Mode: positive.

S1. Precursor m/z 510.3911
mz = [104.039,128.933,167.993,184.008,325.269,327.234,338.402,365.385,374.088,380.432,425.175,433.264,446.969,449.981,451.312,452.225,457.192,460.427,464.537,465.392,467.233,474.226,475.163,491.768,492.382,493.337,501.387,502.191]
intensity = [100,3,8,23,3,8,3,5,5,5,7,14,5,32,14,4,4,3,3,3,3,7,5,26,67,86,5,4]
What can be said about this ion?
Precursor loses H2O to 492.382. Ion formula probably C26H57NO6P+. RT 10.0 min.

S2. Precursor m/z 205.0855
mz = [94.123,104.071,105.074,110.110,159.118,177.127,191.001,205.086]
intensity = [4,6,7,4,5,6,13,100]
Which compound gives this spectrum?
Ion formula probably C12H13O3+. This scan alone may not settle the call. RT 10.1 min.

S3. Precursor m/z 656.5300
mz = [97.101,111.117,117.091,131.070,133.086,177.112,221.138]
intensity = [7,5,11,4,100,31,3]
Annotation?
[M+NH4]+ of C34H70O10; a weak lead is CCCCCCCCCCCCCCCCOCCOCCOCCOCCOCCOCCOCCOCCOCCO or something close to it. Likely class: Organooxygen compounds. Estimated probability 0.63. RT 10.2 min.
Chance of each structure for C34H70O10 [M+NH4]+: CCCCCCCCCCCCCCCCOCCOCCOCCOCCOCCOCCOCCOCCOCCO 0.63 | other 0.37

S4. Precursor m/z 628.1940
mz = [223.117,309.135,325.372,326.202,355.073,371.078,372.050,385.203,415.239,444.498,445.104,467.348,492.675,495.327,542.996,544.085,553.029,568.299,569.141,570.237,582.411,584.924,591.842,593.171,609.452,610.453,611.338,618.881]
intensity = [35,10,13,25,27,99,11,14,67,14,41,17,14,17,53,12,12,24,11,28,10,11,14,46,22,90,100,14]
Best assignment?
Reads as siloxane background ion. This scan alone may not settle the call. Estimated probability 0.93. RT 10.2 min.

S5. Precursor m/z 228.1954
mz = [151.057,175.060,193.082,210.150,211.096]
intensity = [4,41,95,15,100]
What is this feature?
Ion formula probably C13H26NO2+. This scan alone may not settle the call. Much of the strong signal is not assigned to this ion. RT 10.3 min.

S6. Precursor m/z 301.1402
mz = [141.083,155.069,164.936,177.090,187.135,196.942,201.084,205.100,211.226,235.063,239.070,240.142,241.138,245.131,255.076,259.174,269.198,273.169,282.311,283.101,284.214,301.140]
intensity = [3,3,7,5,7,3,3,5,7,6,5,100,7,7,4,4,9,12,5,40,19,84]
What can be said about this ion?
The ion is C16H22NaO4+. This ion alone may not settle the call. RT 10.3 min.

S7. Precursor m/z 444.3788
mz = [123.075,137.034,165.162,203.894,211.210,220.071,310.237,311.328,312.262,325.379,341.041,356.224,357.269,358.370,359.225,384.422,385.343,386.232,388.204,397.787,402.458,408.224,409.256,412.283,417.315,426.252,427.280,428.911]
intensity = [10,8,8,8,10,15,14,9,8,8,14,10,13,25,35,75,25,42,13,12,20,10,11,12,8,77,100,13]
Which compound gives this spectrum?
Reads as siloxane background ion. This scan alone may not settle the call. Estimated probability 0.93. RT 10.4 min.

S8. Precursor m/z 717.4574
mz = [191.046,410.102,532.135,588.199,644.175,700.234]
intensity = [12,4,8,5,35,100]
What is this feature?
Ion formula probably C42H61N4O6+. This scan alone may not settle the call. Much of the strong signal is not assigned to this ion. RT 10.5 min.

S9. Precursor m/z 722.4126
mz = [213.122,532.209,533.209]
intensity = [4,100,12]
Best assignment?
Ion formula probably C42H57N3NaO6+. This scan alone may not settle the call. Much of the strong signal is not assigned to this ion. RT 10.5 min.

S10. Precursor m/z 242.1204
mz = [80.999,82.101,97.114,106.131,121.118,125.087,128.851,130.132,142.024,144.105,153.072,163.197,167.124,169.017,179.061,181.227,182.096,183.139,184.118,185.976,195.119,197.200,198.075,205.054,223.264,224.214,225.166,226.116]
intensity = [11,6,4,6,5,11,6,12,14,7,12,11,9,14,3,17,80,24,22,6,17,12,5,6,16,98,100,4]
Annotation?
Ion formula probably C12H20NO2S+. This scan alone may not settle the call. Much of the strong signal is not assigned to this ion. RT 10.6 min.

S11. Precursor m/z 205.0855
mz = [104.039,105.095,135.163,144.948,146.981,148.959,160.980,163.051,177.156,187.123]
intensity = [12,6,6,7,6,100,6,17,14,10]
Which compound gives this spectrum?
Ion formula probably C12H13O3+. This scan alone may not settle the call. Much of the strong signal is not assigned to this ion. RT 10.7 min.

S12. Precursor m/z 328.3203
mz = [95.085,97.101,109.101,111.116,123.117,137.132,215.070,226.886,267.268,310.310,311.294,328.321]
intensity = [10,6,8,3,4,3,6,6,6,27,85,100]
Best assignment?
Precursor loses NH3 to 311.294, H2O to 310.310. Likely NAE 18:0, CCCCCCCCCCCCCCCCCC(=O)NCCO or a close isomer (C20H41NO2, [M+H]+). Likely class: Organonitrogen compounds. Estimated probability 0.70. RT 10.8 min.
Chance of each structure for C20H41NO2 [M+H]+: NAE 18:0, CCCCCCCCCCCCCCCCCC(=O)NCCO 0.70 | other 0.30

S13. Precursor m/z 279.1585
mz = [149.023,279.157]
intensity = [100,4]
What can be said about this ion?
Ion C16H23O4+, likely [M+H]+ of C16H22O4; structure open. Likely class: Benzene and substituted derivatives. Estimated probability 0.87. RT 10.8 min.
Chance of each structure for C16H22O4 [M+H]+: Dibutyl phthalate, CCCCOC(=O)c1ccccc1C(=O)OCCCC 0.32 | Octyl hydrogen phthalate, CCCCCCCCOC(=O)c1ccccc1C(=O)O 0.06 | Diisobutyl phthalate, CC(C)COC(=O)c1ccccc1C(=O)OCC(C)C 0.04 | other 0.58

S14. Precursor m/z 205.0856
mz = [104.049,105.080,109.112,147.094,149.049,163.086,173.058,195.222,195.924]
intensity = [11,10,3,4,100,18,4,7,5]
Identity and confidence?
Reads as siloxane background ion. This scan alone may not settle the call. Estimated probability 0.93. RT 11.1 min.

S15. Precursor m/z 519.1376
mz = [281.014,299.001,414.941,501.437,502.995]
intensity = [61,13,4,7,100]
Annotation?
Reads as siloxane background ion. This scan alone may not settle the call. Estimated probability 0.93. RT 11.1 min.

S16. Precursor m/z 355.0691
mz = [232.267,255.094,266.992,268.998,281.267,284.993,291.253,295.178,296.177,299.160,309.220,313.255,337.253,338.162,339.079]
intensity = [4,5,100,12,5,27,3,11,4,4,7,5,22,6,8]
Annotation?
Reads as siloxane background ion. This scan alone may not settle the call. Estimated probability 0.93. RT 11.2 min.

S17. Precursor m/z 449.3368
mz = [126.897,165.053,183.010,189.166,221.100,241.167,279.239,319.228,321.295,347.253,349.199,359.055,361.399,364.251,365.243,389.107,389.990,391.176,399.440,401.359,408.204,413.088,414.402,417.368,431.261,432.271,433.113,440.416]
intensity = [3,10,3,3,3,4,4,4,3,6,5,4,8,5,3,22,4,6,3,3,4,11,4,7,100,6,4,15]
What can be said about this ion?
Ion formula probably C26H45N2O4+. This scan alone may not settle the call. Much of the strong signal is not assigned to this ion. RT 11.3 min.

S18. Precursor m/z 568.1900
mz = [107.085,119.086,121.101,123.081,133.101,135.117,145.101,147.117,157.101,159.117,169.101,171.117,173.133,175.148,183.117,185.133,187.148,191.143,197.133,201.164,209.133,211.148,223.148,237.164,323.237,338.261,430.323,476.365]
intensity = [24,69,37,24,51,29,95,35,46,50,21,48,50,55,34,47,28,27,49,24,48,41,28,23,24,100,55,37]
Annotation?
Reads as siloxane background ion. This scan alone may not settle the call. Estimated probability 0.93. RT 11.3 min.

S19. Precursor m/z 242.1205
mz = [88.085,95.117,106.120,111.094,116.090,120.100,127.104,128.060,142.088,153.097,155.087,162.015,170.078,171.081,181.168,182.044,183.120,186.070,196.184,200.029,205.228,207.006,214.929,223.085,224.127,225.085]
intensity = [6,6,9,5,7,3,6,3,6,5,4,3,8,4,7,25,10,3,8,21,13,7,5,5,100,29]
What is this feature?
Ion formula probably C12H20NO2S+. This scan alone may not settle the call. Much of the strong signal is not assigned to this ion. RT 11.5 min.

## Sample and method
Organism: Homo sapiens
Mass spectrometer: LTQ Velos ETD
Sample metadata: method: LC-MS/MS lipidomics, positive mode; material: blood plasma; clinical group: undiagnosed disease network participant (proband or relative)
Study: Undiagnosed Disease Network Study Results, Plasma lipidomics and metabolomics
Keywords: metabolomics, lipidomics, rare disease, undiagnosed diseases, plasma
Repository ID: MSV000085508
